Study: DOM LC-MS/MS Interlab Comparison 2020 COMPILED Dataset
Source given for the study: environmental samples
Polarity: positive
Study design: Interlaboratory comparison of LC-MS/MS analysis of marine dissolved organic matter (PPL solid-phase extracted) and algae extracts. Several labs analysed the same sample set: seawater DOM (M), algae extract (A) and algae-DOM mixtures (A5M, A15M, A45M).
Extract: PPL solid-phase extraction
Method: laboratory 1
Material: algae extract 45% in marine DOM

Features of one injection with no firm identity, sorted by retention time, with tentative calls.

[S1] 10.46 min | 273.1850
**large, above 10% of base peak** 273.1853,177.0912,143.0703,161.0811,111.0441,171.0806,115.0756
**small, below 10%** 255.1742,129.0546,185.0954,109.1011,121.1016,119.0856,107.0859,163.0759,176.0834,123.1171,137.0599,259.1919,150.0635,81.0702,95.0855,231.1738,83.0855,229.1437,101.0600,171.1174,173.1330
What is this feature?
Likely formula C18H24O2 ([M+H]+, ion C18H25O2+). (p = 0.83).
Fragment ions: 81.0702 C6H9+ | 83.0855 C6H11+ | 95.0855 C7H11+ | 101.0600 C5H9O2+ | 107.0859 C8H11+ | 109.1011 C8H13+ | 111.0441 C6H7O2+ | 115.0756 C6H11O2+ | 119.0856 C9H11+ | 123.1171 C9H15+ | 137.0599 C8H9O2+ | 163.0759 C10H11O2+ | 171.0806 C12H11O+ | 171.1174 C13H15+ | 173.1330 C13H17+ | 176.0834 C11H12O2+• | 177.0912 C11H13O2+ loss of C7H12 | 185.0954 C13H13O+ loss of C5H12O | 231.1738 C16H23O+ loss of C2H2O | 255.1742 C18H23O+ loss of H2O | 273.1853 C18H25O2+ (precursor)

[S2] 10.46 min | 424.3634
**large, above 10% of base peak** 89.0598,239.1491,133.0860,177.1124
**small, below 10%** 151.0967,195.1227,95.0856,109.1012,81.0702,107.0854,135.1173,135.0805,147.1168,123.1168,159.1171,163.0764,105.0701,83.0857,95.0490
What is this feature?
[M+NH4]+ of C22H46O6; probably Laureth-5, CCCCCCCCCCCCOCCOCCOCCOCCOCCO or a near isomer. Likely class: Organooxygen compounds. (p = 0.77).
Ranked candidates for C22H46O6 [M+NH4]+: Laureth-5, CCCCCCCCCCCCOCCOCCOCCOCCOCCO, p=77% | none of these, p=23%
Fragment ions: 151.0967 C6H15O4+ | 195.1227 C8H19O5+ | 239.1491 C10H23O6+

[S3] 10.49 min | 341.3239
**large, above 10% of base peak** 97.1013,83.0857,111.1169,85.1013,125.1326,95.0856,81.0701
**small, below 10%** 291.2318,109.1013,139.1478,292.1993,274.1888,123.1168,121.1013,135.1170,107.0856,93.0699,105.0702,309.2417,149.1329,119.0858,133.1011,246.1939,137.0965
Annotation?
Likely formula C22H44S ([M+H]+, ion C22H45S+). (p = 0.83).
Fragment ions: 81.0701 C6H9+ | 83.0857 C6H11+ | 85.1013 C6H13+ | 95.0856 C7H11+ | 97.1013 C7H13+ | 109.1013 C8H13+ | 111.1169 C8H15+ | 125.1326 C9H17+ | 139.1478 C10H19+

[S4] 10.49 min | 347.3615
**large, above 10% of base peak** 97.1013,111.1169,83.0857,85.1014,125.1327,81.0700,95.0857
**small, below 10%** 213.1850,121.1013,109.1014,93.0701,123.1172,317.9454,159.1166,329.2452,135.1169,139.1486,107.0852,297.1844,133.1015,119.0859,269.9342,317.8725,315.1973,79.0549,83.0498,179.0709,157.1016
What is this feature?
By mass alone: 125.1327 C9H17+, 111.1169 C8H15+, 109.1014 C8H13+, 97.1013 C7H13+, 95.0857 C7H11+, 85.1014 C6H13+, 83.0857 C6H11+, 81.0700 C6H9+.

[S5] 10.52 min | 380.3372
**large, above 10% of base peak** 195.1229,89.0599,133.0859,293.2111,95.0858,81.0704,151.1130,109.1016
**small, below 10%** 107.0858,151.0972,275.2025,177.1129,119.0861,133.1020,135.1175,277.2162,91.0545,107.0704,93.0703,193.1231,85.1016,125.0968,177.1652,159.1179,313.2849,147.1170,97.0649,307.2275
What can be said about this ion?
[M+NH4]+ of C20H42O5; probably 3,6,9,12-Tetraoxatetracosan-1-ol, CCCCCCCCCCCCOCCOCCOCCOCCO or a near isomer. Likely class: Organooxygen compounds. (p = 0.74).
Ranked candidates for C20H42O5 [M+NH4]+: 3,6,9,12-Tetraoxatetracosan-1-ol, CCCCCCCCCCCCOCCOCCOCCOCCO, p=74% | none of these, p=26%
Fragment ions: 81.0704 C6H9+ | 85.1016 C6H13+ | 91.0545 C7H7+ | 93.0703 C7H9+ | 95.0858 C7H11+ | 97.0649 C6H9O+ | 107.0704 C4H11O3+ | 107.0858 C8H11+ | 109.1016 C8H13+ | 119.0861 C9H11+ | 125.0968 C8H13O+ | 133.1020 C10H13+ | 135.1175 C10H15+ | 147.1170 C11H15+ | 151.0972 C6H15O4+ | 159.1179 C12H15+ | 195.1229 C8H19O5+

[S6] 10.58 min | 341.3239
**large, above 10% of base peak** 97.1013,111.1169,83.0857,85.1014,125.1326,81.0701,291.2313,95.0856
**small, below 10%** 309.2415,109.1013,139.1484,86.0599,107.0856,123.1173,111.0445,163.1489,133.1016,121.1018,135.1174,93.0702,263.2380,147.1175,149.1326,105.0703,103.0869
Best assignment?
Likely formula C22H44S ([M+H]+, ion C22H45S+). (p = 0.83).
Fragment ions: 81.0701 C6H9+ | 83.0857 C6H11+ | 85.1014 C6H13+ | 95.0856 C7H11+ | 97.1013 C7H13+ | 109.1013 C8H13+ | 111.1169 C8H15+ | 123.1173 C9H15+ | 125.1326 C9H17+ | 139.1484 C10H19+

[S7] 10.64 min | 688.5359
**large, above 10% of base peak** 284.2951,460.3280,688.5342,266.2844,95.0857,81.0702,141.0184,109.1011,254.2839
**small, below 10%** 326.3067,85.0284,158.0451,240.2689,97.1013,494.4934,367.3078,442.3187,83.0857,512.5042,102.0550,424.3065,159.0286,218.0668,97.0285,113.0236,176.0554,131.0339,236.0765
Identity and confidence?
[M+H]+ of C38H73NO9; probably alpha-glucuronyl ceramide, CCCCCCCCCCCCCCCC(O)C(COC1OC(C(=O)O)C(O)C(O)C1O)NC(=O)CCCCCCCCCCCCC or a near isomer. (p = 0.71).
Ranked candidates for C38H73NO9 [M+H]+: alpha-glucuronyl ceramide, CCCCCCCCCCCCCCCC(O)C(COC1OC(C(=O)O)C(O)C(O)C1O)NC(=O)CCCCCCCCCCCCC, p=71% | CCCCCCCCCCCCCCCC(O)C(NC(=O)CCCCCCCCCCCCC)C(O)C1OC(C(=O)O)C(O)C(O)C1O, p=3% | none of these, p=26%
Fragment ions: 81.0702 C6H9+ | 83.0857 C6H11+ | 85.0284 C4H5O2+ | 95.0857 C7H11+ | 97.1013 C7H13+ | 102.0550 C4H8NO2+ | 109.1011 C8H13+ | 141.0184 C6H5O4+ | 158.0451 C6H8NO4+ | 159.0286 C6H7O5+ | 218.0668 C8H12NO6+ | 240.2689 C16H34N+ | 254.2839 C17H36N+ | 266.2844 C18H36N+ | 284.2951 C18H38NO+ | 460.3280 C24H46NO7+ | 494.4934 C32H64NO2+ | 512.5042 C32H66NO3+ | 688.5342 C38H74NO9+ (precursor)

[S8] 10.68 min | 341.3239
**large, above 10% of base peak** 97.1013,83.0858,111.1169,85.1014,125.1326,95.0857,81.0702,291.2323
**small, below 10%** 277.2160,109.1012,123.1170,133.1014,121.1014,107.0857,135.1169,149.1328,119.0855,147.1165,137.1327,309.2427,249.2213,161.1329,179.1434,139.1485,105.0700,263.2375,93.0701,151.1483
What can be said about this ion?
Likely formula C22H44S ([M+H]+, ion C22H45S+). (p = 0.82).
Fragment ions: 81.0702 C6H9+ | 83.0858 C6H11+ | 85.1014 C6H13+ | 95.0857 C7H11+ | 97.1013 C7H13+ | 109.1012 C8H13+ | 111.1169 C8H15+ | 123.1170 C9H15+ | 125.1326 C9H17+ | 137.1327 C10H17+

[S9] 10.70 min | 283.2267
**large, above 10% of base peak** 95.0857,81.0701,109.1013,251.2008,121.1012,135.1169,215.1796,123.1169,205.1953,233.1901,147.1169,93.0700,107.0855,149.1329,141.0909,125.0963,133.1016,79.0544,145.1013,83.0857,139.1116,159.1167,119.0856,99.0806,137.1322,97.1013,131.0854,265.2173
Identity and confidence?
A weak lead: FA 16:2;O methyl ester, C17H30O3, [M+H]+. (p = 0.81).
Fragment ions: 79.0544 C6H7+ | 81.0701 C6H9+ | 83.0857 C6H11+ | 93.0700 C7H9+ | 95.0857 C7H11+ | 97.1013 C7H13+ | 99.0806 C6H11O+ | 107.0855 C8H11+ | 109.1013 C8H13+ | 119.0856 C9H11+ | 123.1169 C9H15+ | 125.0963 C8H13O+ | 131.0854 C10H11+ | 133.1016 C10H13+ | 135.1169 C10H15+ | 137.1322 C10H17+ | 139.1116 C9H15O+ | 141.0909 C8H13O2+ | 145.1013 C11H13+ | 147.1169 C11H15+ | 149.1329 C11H17+ | 205.1953 C15H25+ loss of C2H6O3 | 215.1796 C16H23+ loss of CH8O3 | 233.1901 C16H25O+ loss of CH6O2 | 251.2008 C16H27O2+ loss of CH4O | 265.2173 C17H29O2+ loss of H2O

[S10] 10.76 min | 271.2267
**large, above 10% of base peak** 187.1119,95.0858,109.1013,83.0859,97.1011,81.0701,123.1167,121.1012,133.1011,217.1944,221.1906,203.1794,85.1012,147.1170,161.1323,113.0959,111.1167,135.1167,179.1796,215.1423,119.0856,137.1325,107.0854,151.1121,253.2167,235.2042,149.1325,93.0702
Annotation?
Composition C16H31O3+; not identified further. (p = 0.97).
Fragment ions: 81.0701 C6H9+ | 83.0859 C6H11+ | 85.1012 C6H13+ | 93.0702 C7H9+ | 95.0858 C7H11+ | 97.1011 C7H13+ | 107.0854 C8H11+ | 109.1013 C8H13+ | 111.1167 C8H15+ | 113.0959 C7H13O+ | 119.0856 C9H11+ | 123.1167 C9H15+ | 133.1011 C10H13+ | 135.1167 C10H15+ | 137.1325 C10H17+ | 147.1170 C11H15+ | 149.1325 C11H17+ | 179.1796 C13H23+ loss of C3H8O3 | 203.1794 C15H23+ loss of CH8O3 | 217.1944 C16H25+ loss of 3 H2O | 221.1906 C15H25O+ loss of CH6O2 | 253.2167 C16H29O2+ loss of H2O

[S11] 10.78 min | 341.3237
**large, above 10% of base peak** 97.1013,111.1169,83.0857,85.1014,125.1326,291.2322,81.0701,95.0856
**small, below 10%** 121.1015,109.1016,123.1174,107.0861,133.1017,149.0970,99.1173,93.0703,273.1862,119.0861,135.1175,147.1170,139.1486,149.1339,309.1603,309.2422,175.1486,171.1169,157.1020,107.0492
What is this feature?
Likely formula C22H44S ([M+H]+, ion C22H45S+). (p = 0.82).
Fragment ions: 81.0701 C6H9+ | 83.0857 C6H11+ | 85.1014 C6H13+ | 95.0856 C7H11+ | 97.1013 C7H13+ | 99.1173 C7H15+ | 109.1016 C8H13+ | 111.1169 C8H15+ | 123.1174 C9H15+ | 125.1326 C9H17+

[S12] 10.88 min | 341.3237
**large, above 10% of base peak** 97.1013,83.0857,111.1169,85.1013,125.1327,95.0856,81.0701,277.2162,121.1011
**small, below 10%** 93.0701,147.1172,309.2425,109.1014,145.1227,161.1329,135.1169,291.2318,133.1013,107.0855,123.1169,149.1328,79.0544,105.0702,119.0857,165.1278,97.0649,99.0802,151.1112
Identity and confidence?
Likely formula C22H44S ([M+H]+, ion C22H45S+). (p = 0.81).
Fragment ions: 81.0701 C6H9+ | 83.0857 C6H11+ | 85.1013 C6H13+ | 95.0856 C7H11+ | 97.1013 C7H13+ | 109.1014 C8H13+ | 111.1169 C8H15+ | 123.1169 C9H15+ | 125.1327 C9H17+

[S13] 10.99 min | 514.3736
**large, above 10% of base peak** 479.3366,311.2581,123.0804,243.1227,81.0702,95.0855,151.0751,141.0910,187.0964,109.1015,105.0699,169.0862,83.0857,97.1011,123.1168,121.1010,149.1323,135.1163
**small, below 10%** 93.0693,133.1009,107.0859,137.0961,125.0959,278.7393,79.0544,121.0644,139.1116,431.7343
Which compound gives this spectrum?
Ion formula probably C28H52NO7+.
Fragment ions: 79.0544 C6H7+ | 81.0702 C6H9+ | 83.0857 C6H11+ | 93.0693 C7H9+ | 95.0855 C7H11+ | 97.1011 C7H13+ | 105.0699 C8H9+ | 107.0859 C8H11+ | 109.1015 C8H13+ | 121.0644 C8H9O+ | 123.0804 C8H11O+ | 123.1168 C9H15+ | 125.0959 C8H13O+ | 133.1009 C10H13+ | 135.1163 C10H15+ | 137.0961 C9H13O+ | 139.1116 C9H15O+ | 141.0910 C8H13O2+ | 149.1323 C11H17+ | 151.0751 C9H11O2+ | 169.0862 C9H13O3+ | 187.0964 C9H15O4+ | 243.1227 C12H19O5+ | 311.2581 C19H35O3+ | 479.3366 C28H47O6+ loss of H2O + NH3

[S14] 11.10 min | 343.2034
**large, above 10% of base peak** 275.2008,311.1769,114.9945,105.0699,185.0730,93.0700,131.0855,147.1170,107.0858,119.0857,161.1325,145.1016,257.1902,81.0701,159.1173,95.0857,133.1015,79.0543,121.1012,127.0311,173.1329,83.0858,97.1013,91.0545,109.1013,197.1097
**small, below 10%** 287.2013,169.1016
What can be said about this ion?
Tentative formulas, best first: C18H32O4P+ 0.27. Losses from the precursor: CH4O to 311.1769. By mass alone: 173.1329 C13H17+, 169.1016 C13H13+, 161.1325 C12H17+, 159.1173 C12H15+, 147.1170 C11H15+, 145.1016 C11H13+, 133.1015 C10H13+, 131.0855 C10H11+, 119.0857 C9H11+, 109.1013 C8H13+, 107.0858 C8H11+, 105.0699 C8H9+, 97.1013 C7H13+, 95.0857 C7H11+, 93.0700 C7H9+, 91.0545 C7H7+, 83.0858 C6H11+, 81.0701 C6H9+, 79.0543 C6H7+.

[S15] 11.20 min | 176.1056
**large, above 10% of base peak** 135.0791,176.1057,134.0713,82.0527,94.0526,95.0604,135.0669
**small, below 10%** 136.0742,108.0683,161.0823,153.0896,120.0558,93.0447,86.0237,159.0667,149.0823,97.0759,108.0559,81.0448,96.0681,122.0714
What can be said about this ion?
By mass alone: 161.0823 C8H9N4+, 135.0669 C6H7N4+, 134.0713 C7H8N3+, 120.0558 C6H6N3+.
